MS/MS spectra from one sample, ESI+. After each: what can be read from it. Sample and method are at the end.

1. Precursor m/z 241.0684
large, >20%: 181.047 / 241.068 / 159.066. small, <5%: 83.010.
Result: Tentatively triacetin, CC(=O)OCC(COC(C)=O)OC(C)=O (C9H14O6, [M+Na]+). Class: Glycerolipids. Estimated probability 0.69. It comes off at 134 s.
Peak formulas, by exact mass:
  83.010 C2H4NaO2+
  159.066 C7H11O4+
  181.047 C7H10NaO4+
  241.068 precursor
Possible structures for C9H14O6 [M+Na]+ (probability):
  triacetin, CC(=O)OCC(COC(C)=O)OC(C)=O (0.69)
  not listed (0.31)

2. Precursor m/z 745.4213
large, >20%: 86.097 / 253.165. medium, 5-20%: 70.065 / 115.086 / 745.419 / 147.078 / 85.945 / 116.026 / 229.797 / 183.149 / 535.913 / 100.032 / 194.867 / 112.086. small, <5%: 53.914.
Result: Ion formula probably C31H57N10O11+. Estimated probability 0.57. It comes off at 142 s.
Peak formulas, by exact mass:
  70.065 C4H8N+
  86.097 C5H12N+
  112.086 C5H10N3+
  115.086 C5H11N2O+
  183.149 C10H19N2O+
  745.419 precursor

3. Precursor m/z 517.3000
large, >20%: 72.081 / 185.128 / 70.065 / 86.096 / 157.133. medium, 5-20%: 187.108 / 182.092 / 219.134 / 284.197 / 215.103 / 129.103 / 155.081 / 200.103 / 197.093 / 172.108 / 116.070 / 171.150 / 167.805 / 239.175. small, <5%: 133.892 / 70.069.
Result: Ion formula probably C22H41N6O8+. A better scan would help confirm this. Estimated probability 0.53. It comes off at 147 s.
Peak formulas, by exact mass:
  70.065 C4H8N+
  72.081 C4H10N+
  86.096 C5H12N+
  116.070 C5H10NO2+
  129.103 C6H13N2O+
  155.081 C7H11N2O2+
  157.133 C8H17N2O+
  171.150 C9H19N2O+
  172.108 C7H14N3O2+
  182.092 C8H12N3O2+
  185.128 C9H17N2O2+
  187.108 C8H15N2O3+
  197.093 C9H13N2O3+
  200.103 C8H14N3O3+
  215.103 C9H15N2O4+
  239.175 C13H23N2O2+
  284.197 C14H26N3O3+

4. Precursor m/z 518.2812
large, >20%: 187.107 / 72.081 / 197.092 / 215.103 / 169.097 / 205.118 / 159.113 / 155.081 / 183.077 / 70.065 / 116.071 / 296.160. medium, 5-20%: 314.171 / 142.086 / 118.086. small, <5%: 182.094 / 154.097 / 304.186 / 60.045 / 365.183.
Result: Likely formula C22H39N5O9 ([M+H]+, ion C22H40N5O9+). A better scan would help confirm this. Estimated probability 0.74. It comes off at 149 s.
Peak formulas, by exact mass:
  60.045 C2H6NO+
  70.065 C4H8N+
  72.081 C4H10N+
  116.071 C5H10NO2+
  118.086 C5H12NO2+
  142.086 C7H12NO2+
  154.097 C7H12N3O+
  155.081 C7H11N2O2+
  159.113 C7H15N2O2+
  169.097 C8H13N2O2+
  183.077 C8H11N2O3+
  187.107 C8H15N2O3+
  197.092 C9H13N2O3+
  205.118 C8H17N2O4+
  215.103 C9H15N2O4+
  296.160 C14H22N3O4+
  304.186 C13H26N3O5+
  314.171 C14H24N3O5+

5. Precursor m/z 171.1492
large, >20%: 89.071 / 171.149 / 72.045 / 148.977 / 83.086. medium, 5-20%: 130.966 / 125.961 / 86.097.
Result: Tentatively 3-Cyclohexyl-1,1-dimethylurea, CN(C)C(=O)NC1CCCCC1 (C9H18N2O, [M+H]+). Estimated probability 0.57. It comes off at 156 s.
Peak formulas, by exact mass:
  72.045 C3H6NO+
  83.086 C6H11+
  86.097 C5H12N+
  89.071 C3H9N2O+
  171.149 precursor
Possible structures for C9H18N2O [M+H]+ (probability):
  3-Cyclohexyl-1,1-dimethylurea, CN(C)C(=O)NC1CCCCC1 (0.57)
  not listed (0.43)

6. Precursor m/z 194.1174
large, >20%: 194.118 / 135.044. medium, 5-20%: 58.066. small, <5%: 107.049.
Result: Tentatively (4-carboxyphenyl)methyl-trimethylazanium, C[N+](C)(C)Cc1ccc(C(=O)O)cc1 (C11H16NO2, [M]+). Estimated probability 0.58. It comes off at 159 s.
Peak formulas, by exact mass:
  58.066 C3H8N+
  107.049 C7H7O+
  135.044 C8H7O2+
  194.118 precursor
Possible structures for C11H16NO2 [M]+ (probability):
  (4-carboxyphenyl)methyl-trimethylazanium, C[N+](C)(C)Cc1ccc(C(=O)O)cc1 (0.58)
  (3-carboxyphenyl)methyl-trimethylazanium, C[N+](C)(C)Cc1cccc(C(=O)O)c1 (0.06)
  not listed (0.36)

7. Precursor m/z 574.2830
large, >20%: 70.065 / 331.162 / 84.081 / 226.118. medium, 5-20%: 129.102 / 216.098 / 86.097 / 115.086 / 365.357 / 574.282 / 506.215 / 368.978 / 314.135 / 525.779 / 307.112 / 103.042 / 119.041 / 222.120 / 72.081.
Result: Likely formula C23H39N7O10 ([M+H]+, ion C23H40N7O10+). Class: Polypeptides. Estimated probability 0.80. It comes off at 161 s.
Peak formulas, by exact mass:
  70.065 C4H8N+
  72.081 C4H10N+
  84.081 C5H10N+
  86.097 C5H12N+
  115.086 C5H11N2O+
  129.102 C6H13N2O+
  216.098 C8H14N3O4+
  222.120 C6H16N5O4+
  226.118 C10H16N3O3+
  331.162 C13H23N4O6+
  574.282 precursor

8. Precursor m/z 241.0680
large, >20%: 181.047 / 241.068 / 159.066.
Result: Likely triacetin, CC(=O)OCC(COC(C)=O)OC(C)=O or a close isomer (C9H14O6, [M+Na]+). Estimated probability 0.81. It comes off at 165 s.
Peak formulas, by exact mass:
  159.066 C7H11O4+
  181.047 C7H10NaO4+
  241.068 precursor
Possible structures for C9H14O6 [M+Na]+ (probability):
  triacetin, CC(=O)OCC(COC(C)=O)OC(C)=O (0.45)
  dimethyl 3-acetyloxypentanedioate, COC(=O)CC(CC(=O)OC)OC(C)=O (0.07)
  not listed (0.48)

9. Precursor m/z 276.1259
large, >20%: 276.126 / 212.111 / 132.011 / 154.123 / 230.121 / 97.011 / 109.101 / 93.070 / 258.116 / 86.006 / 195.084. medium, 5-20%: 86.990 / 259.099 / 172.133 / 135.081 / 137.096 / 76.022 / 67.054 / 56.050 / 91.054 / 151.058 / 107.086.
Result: Tentatively 2-(7-carboxyheptyl)-1,3-thiazolidine-4-carboxylic acid, O=C(O)CCCCCCCC1NC(C(=O)O)CS1 (C12H21NO4S, [M+H]+). Class: Carboxylic acids and derivatives. Estimated probability 0.68. It comes off at 165 s.
Peak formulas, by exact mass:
  56.050 C3H6N+
  67.054 C5H7+
  76.022 C2H6NS+
  86.006 C3H4NS+
  86.990 C3H3OS+
  91.054 C7H7+
  93.070 C7H9+
  97.011 C5H5S+
  107.086 C8H11+
  109.101 C8H13+
  132.011 C4H6NO2S+
  135.081 C9H11O+
  137.096 C9H13O+
  151.058 C9H11S+
  154.123 C9H16NO+
  172.133 C9H18NO2+
  195.084 C11H15OS+
  212.111 C11H18NOS+
  230.121 C11H20NO2S+
  258.116 C12H20NO3S+
  259.099 C12H19O4S+
  276.126 precursor
Possible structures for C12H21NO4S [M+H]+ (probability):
  2-(7-carboxyheptyl)-1,3-thiazolidine-4-carboxylic acid, O=C(O)CCCCCCCC1NC(C(=O)O)CS1 (0.68)
  not listed (0.32)

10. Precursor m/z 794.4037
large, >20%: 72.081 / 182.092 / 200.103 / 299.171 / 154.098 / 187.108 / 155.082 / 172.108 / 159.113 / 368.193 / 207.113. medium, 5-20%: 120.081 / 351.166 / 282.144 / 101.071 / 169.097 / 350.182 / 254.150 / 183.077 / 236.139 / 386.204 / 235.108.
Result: Likely formula C35H55N9O12 ([M+H]+, ion C35H56N9O12+). Estimated probability 0.87. It comes off at 174 s.
Peak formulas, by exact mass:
  72.081 C4H10N+
  101.071 C4H9N2O+
  120.081 C8H10N+
  154.098 C7H12N3O+
  155.082 C7H11N2O2+
  159.113 C7H15N2O2+
  169.097 C8H13N2O2+
  172.108 C7H14N3O2+
  182.092 C8H12N3O2+
  183.077 C8H11N2O3+
  187.108 C8H15N2O3+
  200.103 C8H14N3O3+
  207.113 C11H15N2O2+
  235.108 C12H15N2O3+
  236.139 C12H18N3O2+
  254.150 C12H20N3O3+
  282.144 C13H20N3O4+

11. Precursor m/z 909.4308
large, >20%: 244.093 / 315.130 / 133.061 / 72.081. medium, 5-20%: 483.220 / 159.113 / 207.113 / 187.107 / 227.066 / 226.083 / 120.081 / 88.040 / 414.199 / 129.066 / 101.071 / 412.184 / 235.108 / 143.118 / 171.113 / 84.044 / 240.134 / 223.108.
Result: Ion formula probably C39H61N10O15+. Estimated probability 0.54. It comes off at 175 s.
Peak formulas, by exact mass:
  72.081 C4H10N+
  84.044 C4H6NO+
  88.040 C3H6NO2+
  101.071 C4H9N2O+
  120.081 C8H10N+
  129.066 C5H9N2O2+
  133.061 C4H9N2O3+
  143.118 C7H15N2O+
  159.113 C7H15N2O2+
  171.113 C8H15N2O2+
  187.107 C8H15N2O3+
  207.113 C11H15N2O2+
  223.108 C11H15N2O3+
  227.066 C9H11N2O5+
  235.108 C12H15N2O3+
  240.134 C11H18N3O3+
  244.093 C9H14N3O5+

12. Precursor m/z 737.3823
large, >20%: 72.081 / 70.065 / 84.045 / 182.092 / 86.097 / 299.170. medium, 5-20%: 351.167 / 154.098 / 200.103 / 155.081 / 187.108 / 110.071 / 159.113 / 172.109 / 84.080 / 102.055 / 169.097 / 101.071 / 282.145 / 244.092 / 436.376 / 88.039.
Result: By mass alone: 169.097 C8H13N2O2+, 159.113 C7H15N2O2+, 154.098 C7H12N3O+, 110.071 C5H8N3+, 102.055 C4H8NO2+, 101.071 C4H9N2O+, 88.039 C3H6NO2+, 86.097 C5H12N+, 84.080 C5H10N+, 84.045 C4H6NO+, 72.081 C4H10N+, 70.065 C4H8N+. Often a marker: 86.097 (leucine or isoleucine immonium), 84.045 (glutamate or glutamine fragment), 70.065 (proline immonium); isomers are possible. No confident formula. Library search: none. It comes off at 181 s.

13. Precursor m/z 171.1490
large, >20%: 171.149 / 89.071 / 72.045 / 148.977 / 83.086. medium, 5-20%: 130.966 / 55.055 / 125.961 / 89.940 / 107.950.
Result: Likely formula C9H18N2O ([M+H]+, ion C9H19N2O+). Estimated probability 0.88. It comes off at 187 s.
Peak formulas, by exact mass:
  55.055 C4H7+
  72.045 C3H6NO+
  83.086 C6H11+
  89.071 C3H9N2O+
  171.149 precursor
Possible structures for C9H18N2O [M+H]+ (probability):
  3-Cyclohexyl-1,1-dimethylurea, CN(C)C(=O)NC1CCCCC1 (0.28)
  not listed (0.72)

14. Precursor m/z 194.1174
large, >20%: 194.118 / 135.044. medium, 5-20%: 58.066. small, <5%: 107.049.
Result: Tentatively (4-carboxyphenyl)methyl-trimethylazanium, C[N+](C)(C)Cc1ccc(C(=O)O)cc1 (C11H16NO2, [M]+). Estimated probability 0.58. It comes off at 189 s.
Peak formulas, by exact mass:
  58.066 C3H8N+
  107.049 C7H7O+
  135.044 C8H7O2+
  194.118 precursor
Possible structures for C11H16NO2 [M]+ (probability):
  (4-carboxyphenyl)methyl-trimethylazanium, C[N+](C)(C)Cc1ccc(C(=O)O)cc1 (0.58)
  (3-carboxyphenyl)methyl-trimethylazanium, C[N+](C)(C)Cc1cccc(C(=O)O)c1 (0.06)
  not listed (0.36)

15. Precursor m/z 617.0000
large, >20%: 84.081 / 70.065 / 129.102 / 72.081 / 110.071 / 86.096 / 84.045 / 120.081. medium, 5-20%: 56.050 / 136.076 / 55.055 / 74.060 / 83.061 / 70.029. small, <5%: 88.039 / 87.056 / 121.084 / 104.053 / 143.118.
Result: By mass alone: 136.076 C8H10NO+, 129.102 C6H13N2O+, 120.081 C8H10N+, 110.071 C5H8N3+, 86.096 C5H12N+, 84.081 C5H10N+, 84.045 C4H6NO+, 83.061 C4H7N2+, 74.060 C3H8NO+, 72.081 C4H10N+, 70.065 C4H8N+, 70.029 C3H4NO+, 56.050 C3H6N+, 55.055 C4H7+. Often a marker: 120.081 (phenylalanine immonium), 110.071 (histidine immonium), 86.096 (leucine or isoleucine immonium); isomers are possible. No confident formula. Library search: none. It comes off at 191 s.

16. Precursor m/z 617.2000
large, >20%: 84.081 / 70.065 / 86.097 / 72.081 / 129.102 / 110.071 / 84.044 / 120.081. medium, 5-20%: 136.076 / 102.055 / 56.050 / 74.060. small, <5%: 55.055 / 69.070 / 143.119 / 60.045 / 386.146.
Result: By mass alone: 120.081 C8H10N+, 110.071 C5H8N3+, 102.055 C4H8NO2+, 86.097 C5H12N+, 84.081 C5H10N+, 84.044 C4H6NO+, 74.060 C3H8NO+, 72.081 C4H10N+, 70.065 C4H8N+, 56.050 C3H6N+. Often a marker: 120.081 (phenylalanine immonium), 110.071 (histidine immonium), 86.097 (leucine or isoleucine immonium); isomers are possible. No confident formula. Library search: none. It comes off at 192 s.

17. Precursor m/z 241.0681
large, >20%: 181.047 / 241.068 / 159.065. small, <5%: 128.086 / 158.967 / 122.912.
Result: Tentatively triacetin, CC(=O)OCC(COC(C)=O)OC(C)=O (C9H14O6, [M+Na]+). Estimated probability 0.62. It comes off at 195 s.
Peak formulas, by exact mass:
  159.065 C7H11O4+
  181.047 C7H10NaO4+
  241.068 precursor
Possible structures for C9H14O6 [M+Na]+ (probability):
  triacetin, CC(=O)OCC(COC(C)=O)OC(C)=O (0.62)
  dimethyl 3-acetyloxypentanedioate, COC(=O)CC(CC(=O)OC)OC(C)=O (0.05)
  not listed (0.33)

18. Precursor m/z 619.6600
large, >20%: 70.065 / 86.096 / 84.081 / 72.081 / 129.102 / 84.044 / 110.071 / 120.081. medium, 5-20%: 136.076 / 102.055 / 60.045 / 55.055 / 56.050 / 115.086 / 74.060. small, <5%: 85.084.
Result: By mass alone: 136.076 C8H10NO+, 120.081 C8H10N+, 115.086 C5H11N2O+, 110.071 C5H8N3+, 102.055 C4H8NO2+, 86.096 C5H12N+, 84.081 C5H10N+, 84.044 C4H6NO+, 74.060 C3H8NO+, 72.081 C4H10N+, 70.065 C4H8N+, 60.045 C2H6NO+, 56.050 C3H6N+, 55.055 C4H7+. Often a marker: 136.076 (tyrosine immonium), 120.081 (phenylalanine immonium), 110.071 (histidine immonium); isomers are possible. Formula candidates: C40H83N4+ (55% of fragment height). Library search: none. It comes off at 205 s.

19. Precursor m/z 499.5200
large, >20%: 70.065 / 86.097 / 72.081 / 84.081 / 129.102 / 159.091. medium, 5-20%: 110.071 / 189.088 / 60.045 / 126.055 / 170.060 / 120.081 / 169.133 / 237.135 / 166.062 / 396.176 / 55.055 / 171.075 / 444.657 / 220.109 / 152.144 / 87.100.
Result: By mass alone: 159.091 C10H11N2+, 152.144 C10H18N+, 129.102 C6H13N2O+, 126.055 C6H8NO2+, 120.081 C8H10N+, 110.071 C5H8N3+, 86.097 C5H12N+, 84.081 C5H10N+, 72.081 C4H10N+, 70.065 C4H8N+, 60.045 C2H6NO+, 55.055 C4H7+. Often a marker: 159.091 (tryptophan immonium), 86.097 (leucine or isoleucine immonium), 84.081 (lysine or pipecolate immonium); isomers are possible. Formula candidates: C31H67N2O2+ (74% of fragment height). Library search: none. It comes off at 206 s.

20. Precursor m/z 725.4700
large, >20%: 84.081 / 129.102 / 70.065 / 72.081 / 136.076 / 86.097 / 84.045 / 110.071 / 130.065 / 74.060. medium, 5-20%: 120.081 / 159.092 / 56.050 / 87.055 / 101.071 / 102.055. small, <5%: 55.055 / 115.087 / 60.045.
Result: By mass alone: 159.092 C10H11N2+, 136.076 C8H10NO+, 130.065 C9H8N+, 129.102 C6H13N2O+, 120.081 C8H10N+, 110.071 C5H8N3+, 102.055 C4H8NO2+, 101.071 C4H9N2O+, 87.055 C3H7N2O+, 86.097 C5H12N+, 84.081 C5H10N+, 84.045 C4H6NO+, 74.060 C3H8NO+, 72.081 C4H10N+, 70.065 C4H8N+, 56.050 C3H6N+. Often a marker: 159.092 (tryptophan immonium), 136.076 (tyrosine immonium), 130.065 (indole methylene); isomers are possible. Formula candidates: C37H65N4O10+ (98% of fragment height). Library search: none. It comes off at 211 s.

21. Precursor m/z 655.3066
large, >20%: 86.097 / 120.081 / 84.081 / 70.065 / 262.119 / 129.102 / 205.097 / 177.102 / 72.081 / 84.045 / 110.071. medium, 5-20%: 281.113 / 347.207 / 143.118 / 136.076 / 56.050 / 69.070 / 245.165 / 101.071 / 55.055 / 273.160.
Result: Tentatively CC(C)CC(NC(=O)CNC(=O)C(Cc1ccccc1)NC(=O)CN)C(=O)NC(Cc1ccccc1)C(=O)NC(CC(=O)O)C(=O)O or a related isomer (C32H42N6O9, [M+H]+). Class: Polypeptides. Estimated probability 0.52. It comes off at 216 s.
Peak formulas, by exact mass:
  55.055 C4H7+
  56.050 C3H6N+
  69.070 C5H9+
  70.065 C4H8N+
  72.081 C4H10N+
  84.045 C4H6NO+
  84.081 C5H10N+
  86.097 C5H12N+
  101.071 C4H9N2O+
  110.071 C5H8N3+
  120.081 C8H10N+
  129.102 C6H13N2O+
  136.076 C8H10NO+
  143.118 C7H15N2O+
  177.102 C10H13N2O+
  205.097 C11H13N2O2+
  245.165 C15H21N2O+
  262.119 C13H16N3O3+
  273.160 C16H21N2O2+
  281.113 C13H17N2O5+
Possible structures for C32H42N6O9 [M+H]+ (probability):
  CC(C)CC(NC(=O)CNC(=O)C(Cc1ccccc1)NC(=O)CN)C(=O)NC(Cc1ccccc1)C(=O)NC(CC(=O)O)C(=O)O (0.35)
  CCC(C)C(NC(=O)CNC(=O)C(Cc1ccccc1)NC(=O)CN)C(=O)NC(Cc1ccccc1)C(=O)NC(CC(=O)O)C(=O)O (in silico) (0.03)
  not listed (0.62)

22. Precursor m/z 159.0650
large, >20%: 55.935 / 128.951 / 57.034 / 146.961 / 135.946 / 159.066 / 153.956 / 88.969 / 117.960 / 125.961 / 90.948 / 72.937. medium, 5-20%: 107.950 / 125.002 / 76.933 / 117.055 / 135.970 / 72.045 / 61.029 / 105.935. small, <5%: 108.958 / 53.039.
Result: Ion formula probably C7H11O4+. Some main peaks are unassigned, so the spectrum may be mixed. It comes off at 220 s.

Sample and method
Species: Mus musculus
MS platform: Q Exactive
Sample metadata: material: ileum; method: reverse phase C18, positive ESI, Q Exactive; extract: methanol-water (1:1)
Dataset: ABX 3D Mouse Plates 1-16
Accession: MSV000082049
